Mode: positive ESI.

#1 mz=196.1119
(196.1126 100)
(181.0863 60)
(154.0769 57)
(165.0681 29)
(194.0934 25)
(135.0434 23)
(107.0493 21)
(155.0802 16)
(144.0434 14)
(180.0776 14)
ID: Best ion formula, uncertain: C14H14N+. This spectrum alone may not be enough to confirm it. Some main peaks are unassigned, so the spectrum may be mixed. Observed at 4.5 min.

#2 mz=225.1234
(134.0974 100) C9H12N+ (loss of C2H5NO3)
(135.0971 13)
(149.0042 11)
(178.9812 11)
(84.0842 10)
(133.0997 9)
(98.9856 9)
(162.1201 8)
(142.9618 8)
(110.0564 8)
ID: Best ion formula, uncertain: C11H17N2O3+. Observed at 1.1 min.

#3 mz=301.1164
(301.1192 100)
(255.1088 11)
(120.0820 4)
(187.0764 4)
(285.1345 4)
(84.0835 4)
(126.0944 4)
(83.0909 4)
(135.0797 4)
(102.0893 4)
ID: Best ion formula, uncertain: C16H17N2O4+. This scan alone may not settle the call. Observed at 1.2 min.

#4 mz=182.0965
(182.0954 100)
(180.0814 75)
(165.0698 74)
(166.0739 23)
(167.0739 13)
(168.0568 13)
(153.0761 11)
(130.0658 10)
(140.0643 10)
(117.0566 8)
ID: The ion is C13H12N+. Possibly formed in the source. Observed at 4.1 min.

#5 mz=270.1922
(211.1447 100) C11H19N2O2+ (loss of CH5N3)
(183.1484 77) C10H19N2O+ (loss of C2H5N3O)
(98.0621 22)
(212.1493 19)
(175.0868 14)
(166.1193 13)
(162.0558 12)
(147.0941 11)
(193.0994 10)
(184.1519 9)
ID: Best ion formula, uncertain: C12H24N5O2+. Observed at 0.7 min.
Structure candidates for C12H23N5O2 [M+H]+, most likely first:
  0.40 cyclo(L-Leu-Arg), CC(C)CC1NC(=O)C(CCCNC(=N)N)NC1=O
  0.60 other

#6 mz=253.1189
(147.0919 100) C9H11N2+
(235.1075 82) C12H15N2O3+ (loss of H2O)
(207.1127 82) C11H15N2O2+ (loss of CH2O2)
(161.1067 74) C10H13N2+ (loss of C2H4O4)
(148.0982 26)
(193.0960 25)
(217.0977 24) C12H13N2O2+ (loss of 2 H2O)
(162.1104 17)
(175.0884 17)
(189.1028 15) C11H13N2O+ (loss of CH2O2 + H2O)
ID: Likely formula C12H16N2O4 ([M+H]+, ion C12H17N2O4+). Class: Diazines. Observed at 2.7 min.
Structure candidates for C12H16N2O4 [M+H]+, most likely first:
  0.51 3-ethyl-2,5-pyrazinedipropanoic acid, CCc1nc(CCC(=O)O)cnc1CCC(=O)O
  0.07 Cc1nc(CCC(=O)O)c(C)nc1CCC(=O)O
  0.42 other

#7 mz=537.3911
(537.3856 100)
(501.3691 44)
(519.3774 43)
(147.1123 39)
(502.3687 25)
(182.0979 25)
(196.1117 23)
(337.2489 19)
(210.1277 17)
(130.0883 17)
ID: Losses from the precursor: 2 H2O to 501.3691. By mass alone: 147.1123 C6H15N2O2+. Tentative formulas, best first: C30H53N2O6+ (63% of fragment height). Observed at 3.9 min.

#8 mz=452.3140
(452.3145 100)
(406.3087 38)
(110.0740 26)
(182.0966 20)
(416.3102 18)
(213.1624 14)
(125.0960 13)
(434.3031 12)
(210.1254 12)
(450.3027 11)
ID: Best ion formula, uncertain: C24H42N3O5+. This scan alone may not settle the call. Observed at 4.4 min.

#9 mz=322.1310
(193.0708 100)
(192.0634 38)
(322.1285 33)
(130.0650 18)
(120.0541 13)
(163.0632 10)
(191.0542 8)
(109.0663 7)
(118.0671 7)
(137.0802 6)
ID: Best ion formula, uncertain: C17H16N5O2+. Observed at 1.1 min.

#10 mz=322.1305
(193.0718 100) C8H9N4O2+
(192.0625 37)
(246.9882 14)
(130.0659 14) C9H8N+ indolylmethyl (quinolinium)
(164.0662 14)
(228.9728 10)
(217.1321 9)
(110.0708 9) C5H8N3+
(166.0757 9)
(134.0938 8)
ID: [M+H]+ of C17H15N5O2, probably 11S-(-)-penilloid A, O=C1NC(Cc2c[nH]c3ccccc23)C(=O)NC1=Cc1cnc[nH]1. Observed at 1.0 min.
Structure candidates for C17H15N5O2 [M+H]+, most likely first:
  0.81 11S-(-)-penilloid A, O=C1NC(Cc2c[nH]c3ccccc23)C(=O)NC1=Cc1cnc[nH]1
  0.19 other

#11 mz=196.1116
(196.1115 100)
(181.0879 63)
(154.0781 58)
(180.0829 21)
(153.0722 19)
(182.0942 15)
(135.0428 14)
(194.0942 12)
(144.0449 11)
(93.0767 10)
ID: Best ion formula, uncertain: C14H14N+. Possibly formed in the source. Observed at 4.5 min.

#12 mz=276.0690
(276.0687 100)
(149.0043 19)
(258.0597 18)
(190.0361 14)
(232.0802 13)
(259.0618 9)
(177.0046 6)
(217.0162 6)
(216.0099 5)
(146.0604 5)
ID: The ion is C14H14NO3S+. This scan alone may not settle the call. Observed at 1.1 min.

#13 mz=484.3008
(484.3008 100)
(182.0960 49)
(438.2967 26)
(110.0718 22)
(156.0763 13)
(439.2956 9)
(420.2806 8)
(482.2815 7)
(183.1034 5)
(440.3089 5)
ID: Losses from the precursor: CH2O2 to 438.2967. By mass alone: 156.0763 C6H10N3O2+. Observed at 3.8 min.

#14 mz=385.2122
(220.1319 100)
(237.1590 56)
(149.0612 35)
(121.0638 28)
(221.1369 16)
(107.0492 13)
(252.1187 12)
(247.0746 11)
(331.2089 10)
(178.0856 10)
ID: Best ion formula, uncertain: C22H29N2O4+. Observed at 3.8 min.

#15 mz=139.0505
(93.0450 100) C5H5N2+ (loss of CH2O2)
(121.0394 78) C6H5N2O+ (loss of H2O)
(137.0460 31)
(119.0337 17)
(94.0473 15)
(139.0497 14)
(110.0349 12)
(112.0381 10)
(122.0446 8)
(95.0643 7)
ID: [M+H]+ of C6H6N2O2, probably Urocanic acid, O=C(O)C=Cc1cnc[nH]1. Class: Azoles. Observed at 0.3 min.
Structure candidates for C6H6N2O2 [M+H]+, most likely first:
  0.83 Urocanic acid, O=C(O)C=Cc1cnc[nH]1
  0.06 2-(1H-pyrimidin-6-ylidene)acetic acid, O=C(O)C=C1C=CN=CN1
  0.11 other

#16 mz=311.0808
(156.0770 100) C6H10N3O2+
(108.0451 42) C6H6NO+
(156.0110 27) C6H6NO2S+
(245.1029 17) C12H13N4O2+ (loss of H2O2S)
(154.0614 16) C6H8N3O2+
(173.0580 16) C9H7N3O+•
(311.0802 15) C12H15N4O4S+ precursor
(92.0500 10) C6H6N+
(218.0234 9) C6H8N3O4S+ (loss of C6H7N)
(157.0796 9)
ID: [M+H]+ of C12H14N4O4S, probably Sulfadimethoxine, COc1cc(NS(=O)(=O)c2ccc(N)cc2)nc(OC)n1. Class: Benzene and substituted derivatives. Observed at 3.8 min.
Structure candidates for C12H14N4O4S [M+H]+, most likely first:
  0.78 Sulfadimethoxine, COc1cc(NS(=O)(=O)c2ccc(N)cc2)nc(OC)n1
  0.09 sulphamoprine, COc1cc(OC)nc(NS(=O)(=O)c2ccc(N)cc2)n1
  0.05 Sulfadoxine, COc1ncnc(NS(=O)(=O)c2ccc(N)cc2)c1OC
  0.08 other

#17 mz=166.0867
(120.0810 100) C8H10N+ (loss of CH2O2)
(103.0549 96) C8H7+ (loss of CH5NO2)
(104.0583 12)
(91.0555 12)
(121.0841 10)
(93.0705 7) C7H9+ (loss of C2H3NO2)
(118.0658 4) C8H8N+ (loss of CH4O2)
ID: [M+H]+ of C9H11NO2; best candidate, uncertain: Phenylalanine, NC(Cc1ccccc1)C(=O)O. Observed at 0.5 min.
Structure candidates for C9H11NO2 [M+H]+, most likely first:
  0.67 Phenylalanine, NC(Cc1ccccc1)C(=O)O
  0.33 other

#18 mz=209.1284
(149.1073 100) C9H13N2+ (loss of C2H4O2)
(137.0462 26) C7H7NO2+•
(191.1186 17) C11H15N2O+ (loss of H2O)
(150.1120 14)
(209.1274 11) C11H17N2O2+ precursor
(163.1216 5)
ID: Best ion formula, uncertain: C11H17N2O2+. Observed at 0.6 min.

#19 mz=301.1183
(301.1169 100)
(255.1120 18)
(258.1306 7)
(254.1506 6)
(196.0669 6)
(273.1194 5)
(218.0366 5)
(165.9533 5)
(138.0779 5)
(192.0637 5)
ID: Best ion formula, uncertain: C16H17N2O4+. Observed at 1.1 min.

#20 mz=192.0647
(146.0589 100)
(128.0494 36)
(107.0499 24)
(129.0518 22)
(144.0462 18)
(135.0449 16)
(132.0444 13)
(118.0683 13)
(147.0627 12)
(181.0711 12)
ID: The ion is C10H10NO3+. This scan alone may not settle the call. Observed at 2.3 min.

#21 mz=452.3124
(452.3114 100) C24H42N3O5+ precursor
(156.0775 70) C6H10N3O2+
(406.3067 59) C23H40N3O3+ (loss of CH2O2)
(110.0710 50) C5H8N3+
(407.3093 18)
(139.0467 10)
(250.0858 9)
(157.0797 9)
(81.0696 8) C6H9+
(111.0699 7)
ID: Likely formula C24H41N3O5 ([M+H]+, ion C24H42N3O5+). Class: Carboxylic acids and derivatives. Observed at 4.4 min.
Structure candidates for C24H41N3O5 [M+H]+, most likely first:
  0.13 O=C(O)CCCCCCCCCCCCCCCCC(=O)NC(Cc1cnc[nH]1)C(=O)O (in silico)
  0.87 other

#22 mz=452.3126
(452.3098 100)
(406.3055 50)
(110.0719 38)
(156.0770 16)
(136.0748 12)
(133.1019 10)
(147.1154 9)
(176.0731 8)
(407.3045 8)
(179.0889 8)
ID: The ion is C24H42N3O5+. This scan alone may not settle the call. Observed at 4.3 min.

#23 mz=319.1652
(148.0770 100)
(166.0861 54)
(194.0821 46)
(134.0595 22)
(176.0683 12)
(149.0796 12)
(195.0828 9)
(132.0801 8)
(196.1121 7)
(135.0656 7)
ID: Likely formula C17H22N2O4 ([M+H]+, ion C17H23N2O4+). Observed at 3.8 min.

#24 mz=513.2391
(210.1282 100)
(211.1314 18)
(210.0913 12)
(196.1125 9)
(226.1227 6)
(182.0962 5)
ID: Tentative formulas, best first: C19H37N4O12+ (95% of fragment height). Observed at 4.3 min.

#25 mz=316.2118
(102.0913 100) C5H12NO+
(316.2125 23) C16H30NO5+ precursor
(123.1168 21) C9H15+
(103.0927 10)
(149.0583 9)
(102.1186 8)
(84.0830 8)
(95.0961 7)
(159.1089 7)
(184.1747 6)
ID: Best ion formula, uncertain: C16H30NO5+. Observed at 2.1 min.
Structure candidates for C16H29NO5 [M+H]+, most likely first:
  0.40 COC(=O)CCC(=O)OCCN1C(C)(C)CC(O)CC1(C)C
  0.60 other

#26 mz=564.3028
(564.3026 100) C27H42N5O8+ precursor
(433.2077 76) C21H29N4O6+
(322.1405 58) C15H20N3O5+
(207.0768 47) C10H11N2O3+
(243.1705 43) C12H23N2O3+
(324.1551 43) C15H22N3O5+
(294.1449 33) C14H20N3O4+
(185.0923 31) C8H13N2O3+
(225.0878 19) C10H13N2O4+
(434.2116 17)
ID: Likely formula C27H41N5O8 ([M+H]+, ion C27H42N5O8+). Observed at 3.5 min.
Structure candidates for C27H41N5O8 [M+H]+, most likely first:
  0.47 CCC(C)C1NC(=O)C2CCCCN2C(=O)C2CCCN2C(=O)CC(C(=O)O)NC(=O)C2CC(CCN2)OC1=O
  0.53 other

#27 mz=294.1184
(138.0551 100) C7H8NO2+
(230.1389 42)
(144.0652 31) C6H10NO3+
(212.1280 18)
(126.0553 16) C6H8NO2+
(258.1331 15)
(210.1130 15)
(96.0445 14) C5H6NO+
(164.1089 9)
(109.0300 9)
ID: Likely N-Acetylmuramic Acid, CC(=O)NC1C(O)OC(CO)C(O)C1OC(C)C(=O)O or a close isomer (C11H19NO8, [M+H]+). Class: Organooxygen compounds. Observed at 0.4 min.
Structure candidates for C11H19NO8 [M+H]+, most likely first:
  0.60 N-Acetylmuramic acid, CC(=O)NC(C=O)C(OC(C)C(=O)O)C(O)C(O)CO
  0.40 other

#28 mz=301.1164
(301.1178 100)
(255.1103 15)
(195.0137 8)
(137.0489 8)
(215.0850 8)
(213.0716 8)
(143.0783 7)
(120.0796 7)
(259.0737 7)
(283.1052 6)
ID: Best ion formula, uncertain: C16H17N2O4+. This scan alone may not settle the call. Observed at 1.2 min.

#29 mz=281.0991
(136.0624 100) C5H6N5+
(162.0411 64) C6H4N5O+
(120.0816 17)
(137.0556 13) C3H9N2O4+
(119.0363 10)
(164.0400 10)
(189.0748 10)
(238.1567 10)
(167.0202 9) C5H3N4O3+
(95.0659 9)
ID: Best ion formula, uncertain: C10H13N6O4+. Observed at 0.9 min.
Structure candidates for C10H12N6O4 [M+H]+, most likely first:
  0.40 3-hydroxy-2-(7H-purin-6-ylcarbamoylamino)butanoic acid, CC(O)C(NC(=O)Nc1ncnc2nc[nH]c12)C(=O)O
  0.60 other

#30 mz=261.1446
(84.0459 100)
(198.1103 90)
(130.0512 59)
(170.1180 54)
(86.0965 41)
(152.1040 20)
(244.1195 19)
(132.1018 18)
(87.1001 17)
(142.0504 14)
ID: The ion is C11H21N2O5+. This scan alone may not settle the call. Observed at 0.8 min.

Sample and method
Organism: Mus musculus
MS platform: impact
Extract: methanol-water (1:1)
Material: caecum tissue
Health: healthy
Method: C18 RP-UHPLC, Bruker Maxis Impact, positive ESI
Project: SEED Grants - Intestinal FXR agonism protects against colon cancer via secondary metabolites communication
